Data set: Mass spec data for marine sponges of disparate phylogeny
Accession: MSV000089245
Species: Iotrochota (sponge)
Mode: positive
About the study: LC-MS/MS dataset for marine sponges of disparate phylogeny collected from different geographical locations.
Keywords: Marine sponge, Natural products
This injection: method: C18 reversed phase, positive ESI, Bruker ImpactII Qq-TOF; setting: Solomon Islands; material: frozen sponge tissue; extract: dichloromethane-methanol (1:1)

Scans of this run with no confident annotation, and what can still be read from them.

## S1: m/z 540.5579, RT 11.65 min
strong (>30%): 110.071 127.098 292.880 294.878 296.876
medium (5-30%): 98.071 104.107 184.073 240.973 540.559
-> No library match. No confident formula. Low-mass fragments fit 127.098 C5H11N4+, 110.071 C5H8N3+, 104.107 C5H14NO+, 98.071 C4H8N3+. Often a marker: 110.071 (histidine immonium), 104.107 (choline); isomers are possible.

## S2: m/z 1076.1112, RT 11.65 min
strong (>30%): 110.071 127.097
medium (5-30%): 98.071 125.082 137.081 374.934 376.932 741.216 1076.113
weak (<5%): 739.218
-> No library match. No confident formula. Low-mass fragments fit 127.097 C5H11N4+, 125.082 C5H9N4+, 110.071 C5H8N3+, 98.071 C4H8N3+. Often a marker: 110.071 (histidine immonium); isomers are possible.

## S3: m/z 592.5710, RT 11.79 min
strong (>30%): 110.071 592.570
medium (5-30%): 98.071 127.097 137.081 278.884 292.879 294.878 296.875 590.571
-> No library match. No confident formula. Low-mass fragments fit 127.097 C5H11N4+, 110.071 C5H8N3+, 98.071 C4H8N3+. Often a marker: 110.071 (histidine immonium); isomers are possible.

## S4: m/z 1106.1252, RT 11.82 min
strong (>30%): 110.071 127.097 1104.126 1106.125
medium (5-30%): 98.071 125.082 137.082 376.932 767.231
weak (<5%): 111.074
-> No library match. No confident formula. Low-mass fragments fit 137.082 C6H9N4+, 127.097 C5H11N4+, 125.082 C5H9N4+, 110.071 C5H8N3+, 98.071 C4H8N3+. Often a marker: 110.071 (histidine immonium); isomers are possible.

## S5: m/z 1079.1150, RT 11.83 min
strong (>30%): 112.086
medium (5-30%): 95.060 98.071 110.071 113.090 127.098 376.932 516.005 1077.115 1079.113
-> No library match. No confident formula. Low-mass fragments fit 127.098 C5H11N4+, 112.086 C5H10N3+, 110.071 C5H8N3+, 98.071 C4H8N3+, 95.060 C5H7N2+. Often a marker: 110.071 (histidine immonium); isomers are possible.

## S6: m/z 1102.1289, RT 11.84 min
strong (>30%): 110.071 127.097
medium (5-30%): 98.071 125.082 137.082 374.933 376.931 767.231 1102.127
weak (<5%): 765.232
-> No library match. No confident formula. Low-mass fragments fit 137.082 C6H9N4+, 127.097 C5H11N4+, 125.082 C5H9N4+, 110.071 C5H8N3+, 98.071 C4H8N3+. Often a marker: 110.071 (histidine immonium); isomers are possible.

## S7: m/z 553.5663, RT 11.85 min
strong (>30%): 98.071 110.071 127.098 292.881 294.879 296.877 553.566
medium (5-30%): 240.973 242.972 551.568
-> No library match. No confident formula. Low-mass fragments fit 127.098 C5H11N4+, 110.071 C5H8N3+, 98.071 C4H8N3+. Often a marker: 110.071 (histidine immonium); isomers are possible.

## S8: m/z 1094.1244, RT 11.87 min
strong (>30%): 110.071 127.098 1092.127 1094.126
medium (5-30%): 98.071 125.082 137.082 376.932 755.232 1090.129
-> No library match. No confident formula. Low-mass fragments fit 137.082 C6H9N4+, 127.098 C5H11N4+, 125.082 C5H9N4+, 110.071 C5H8N3+, 98.071 C4H8N3+. Often a marker: 110.071 (histidine immonium); isomers are possible.

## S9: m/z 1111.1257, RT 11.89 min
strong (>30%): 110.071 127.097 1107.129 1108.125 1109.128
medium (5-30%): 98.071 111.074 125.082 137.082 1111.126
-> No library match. No confident formula. Low-mass fragments fit 137.082 C6H9N4+, 127.097 C5H11N4+, 125.082 C5H9N4+, 110.071 C5H8N3+, 98.071 C4H8N3+. Often a marker: 110.071 (histidine immonium); isomers are possible.

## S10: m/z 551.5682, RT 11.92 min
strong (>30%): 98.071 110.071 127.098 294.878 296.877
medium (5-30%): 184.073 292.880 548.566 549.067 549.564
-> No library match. No confident formula. Low-mass fragments fit 127.098 C5H11N4+, 110.071 C5H8N3+, 98.071 C4H8N3+. Often a marker: 110.071 (histidine immonium); isomers are possible.

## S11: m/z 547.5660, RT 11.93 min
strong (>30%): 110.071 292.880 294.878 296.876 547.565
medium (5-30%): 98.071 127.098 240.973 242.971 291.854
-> Likely inorganic or metal-containing ion.

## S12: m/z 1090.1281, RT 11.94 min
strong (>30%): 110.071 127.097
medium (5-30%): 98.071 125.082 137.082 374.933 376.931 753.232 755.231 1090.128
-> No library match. No confident formula. Low-mass fragments fit 137.082 C6H9N4+, 127.097 C5H11N4+, 125.082 C5H9N4+, 110.071 C5H8N3+, 98.071 C4H8N3+. Often a marker: 110.071 (histidine immonium); isomers are possible.

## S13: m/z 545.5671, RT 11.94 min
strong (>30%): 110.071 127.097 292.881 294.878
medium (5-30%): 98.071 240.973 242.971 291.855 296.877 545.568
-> Likely inorganic or metal-containing ion.

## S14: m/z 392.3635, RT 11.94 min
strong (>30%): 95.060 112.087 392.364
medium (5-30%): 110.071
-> Tentative composition C24H46N3O+.
Fragment ions: 95.060: C5H7N2+; 110.071: C5H8N3+; 112.087: C5H10N3+; 392.364: precursor

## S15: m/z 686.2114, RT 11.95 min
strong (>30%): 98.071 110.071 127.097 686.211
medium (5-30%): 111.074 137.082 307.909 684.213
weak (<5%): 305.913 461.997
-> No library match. No confident formula. Low-mass fragments fit 137.082 C6H9N4+, 127.097 C5H11N4+, 110.071 C5H8N3+, 98.071 C4H8N3+. Often a marker: 110.071 (histidine immonium); isomers are possible.

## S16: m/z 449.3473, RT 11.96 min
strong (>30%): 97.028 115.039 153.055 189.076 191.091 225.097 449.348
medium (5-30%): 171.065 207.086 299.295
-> [M+H]+ of C24H48O7; a weak lead is CCCCCCCCCCCCCCCCOCC(O)COC1C(O)C(O)C(O)C1O or something close to it.
Possible structures for C24H48O7 [M+H]+ (probability): CCCCCCCCCCCCCCCCOCC(O)COC1C(O)C(O)C(O)C1O, p=21%; CCCCCC(C)CCCCCCCCCOCC(O)COC1C(O)C(O)C(O)C1O, p=5%; none of these, p=74%
Fragment ions: 97.028: C5H5O2+; 115.039: C5H7O3+; 153.055: C8H9O3+; 171.065: C8H11O4+; 189.076: C8H13O5+; 191.091: C8H15O5+; 207.086: C8H15O6+; 225.097: C8H17O7+; 299.295: C19H39O2+; 449.348: precursor

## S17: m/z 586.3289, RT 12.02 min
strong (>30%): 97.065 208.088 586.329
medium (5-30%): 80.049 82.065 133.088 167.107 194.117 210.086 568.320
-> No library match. No confident formula. Low-mass fragments fit 167.107 C10H15O2+, 97.065 C6H9O+, 82.065 C5H8N+, 80.049 C5H6N+.

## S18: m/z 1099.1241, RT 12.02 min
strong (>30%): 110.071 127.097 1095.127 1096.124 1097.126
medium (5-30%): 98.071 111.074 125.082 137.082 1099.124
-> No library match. No confident formula. Low-mass fragments fit 137.082 C6H9N4+, 127.097 C5H11N4+, 125.082 C5H9N4+, 110.071 C5H8N3+, 98.071 C4H8N3+. Often a marker: 110.071 (histidine immonium); isomers are possible.

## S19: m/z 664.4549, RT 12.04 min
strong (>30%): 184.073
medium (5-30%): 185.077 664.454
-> C34H67NO9P+; most likely C34H66NO9P as [M+H]+. No structure assigned.
Fragment ions: 184.073: C5H15NO4P+; 664.454: precursor

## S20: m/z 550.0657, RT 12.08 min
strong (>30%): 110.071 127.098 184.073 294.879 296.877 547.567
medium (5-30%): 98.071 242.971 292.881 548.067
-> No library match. No confident formula. Low-mass fragments fit 127.098 C5H11N4+, 110.071 C5H8N3+, 98.071 C4H8N3+. Often a marker: 110.071 (histidine immonium); isomers are possible.

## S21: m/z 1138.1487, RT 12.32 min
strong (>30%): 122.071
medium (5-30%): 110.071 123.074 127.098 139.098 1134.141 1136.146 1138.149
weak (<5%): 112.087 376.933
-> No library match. No confident formula. Low-mass fragments fit 127.098 C5H11N4+, 122.071 C6H8N3+, 110.071 C5H8N3+. Often a marker: 110.071 (histidine immonium); isomers are possible.

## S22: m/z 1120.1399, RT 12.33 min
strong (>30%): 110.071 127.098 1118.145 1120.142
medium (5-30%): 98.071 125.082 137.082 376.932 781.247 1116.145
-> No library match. No confident formula. Low-mass fragments fit 137.082 C6H9N4+, 127.098 C5H11N4+, 110.071 C5H8N3+. Often a marker: 110.071 (histidine immonium); isomers are possible.

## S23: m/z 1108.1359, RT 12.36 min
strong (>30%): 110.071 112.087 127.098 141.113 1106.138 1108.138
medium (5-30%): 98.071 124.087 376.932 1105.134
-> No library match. No confident formula. Low-mass fragments fit 141.113 C6H13N4+, 127.098 C5H11N4+, 124.087 C6H10N3+, 112.087 C5H10N3+, 110.071 C5H8N3+, 98.071 C4H8N3+. Often a marker: 110.071 (histidine immonium); isomers are possible.

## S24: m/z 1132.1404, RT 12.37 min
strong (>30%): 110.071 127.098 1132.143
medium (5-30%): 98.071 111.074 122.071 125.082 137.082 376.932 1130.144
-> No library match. No confident formula. Low-mass fragments fit 137.082 C6H9N4+, 127.098 C5H11N4+, 125.082 C5H9N4+, 122.071 C6H8N3+, 110.071 C5H8N3+, 98.071 C4H8N3+. Often a marker: 110.071 (histidine immonium); isomers are possible.

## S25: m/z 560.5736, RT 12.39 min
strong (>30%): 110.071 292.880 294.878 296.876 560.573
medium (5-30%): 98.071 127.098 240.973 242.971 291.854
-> Likely inorganic or metal-containing ion.

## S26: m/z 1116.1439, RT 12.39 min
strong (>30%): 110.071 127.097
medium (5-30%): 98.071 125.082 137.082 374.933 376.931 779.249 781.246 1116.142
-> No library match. No confident formula. Low-mass fragments fit 127.097 C5H11N4+, 125.082 C5H9N4+, 110.071 C5H8N3+, 98.071 C4H8N3+. Often a marker: 110.071 (histidine immonium); isomers are possible.

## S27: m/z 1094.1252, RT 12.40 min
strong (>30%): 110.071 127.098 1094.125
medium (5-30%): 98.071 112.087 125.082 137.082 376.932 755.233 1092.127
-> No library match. No confident formula. Low-mass fragments fit 137.082 C6H9N4+, 127.098 C5H11N4+, 125.082 C5H9N4+, 112.087 C5H10N3+, 110.071 C5H8N3+, 98.071 C4H8N3+. Often a marker: 110.071 (histidine immonium); isomers are possible.

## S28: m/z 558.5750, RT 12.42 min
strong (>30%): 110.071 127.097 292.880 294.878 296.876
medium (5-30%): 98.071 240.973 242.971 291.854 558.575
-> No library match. No confident formula. Low-mass fragments fit 127.097 C5H11N4+, 110.071 C5H8N3+, 98.071 C4H8N3+. Often a marker: 110.071 (histidine immonium); isomers are possible.

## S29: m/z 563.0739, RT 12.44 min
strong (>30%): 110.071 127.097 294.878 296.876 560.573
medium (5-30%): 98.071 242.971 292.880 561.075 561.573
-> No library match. No confident formula. Low-mass fragments fit 127.097 C5H11N4+, 110.071 C5H8N3+, 98.071 C4H8N3+. Often a marker: 110.071 (histidine immonium); isomers are possible.

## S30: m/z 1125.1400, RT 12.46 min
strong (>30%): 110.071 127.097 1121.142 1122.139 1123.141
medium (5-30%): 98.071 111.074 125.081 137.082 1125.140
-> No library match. No confident formula. Low-mass fragments fit 137.082 C6H9N4+, 127.097 C5H11N4+, 125.081 C5H9N4+, 110.071 C5H8N3+, 98.071 C4H8N3+. Often a marker: 110.071 (histidine immonium); isomers are possible.
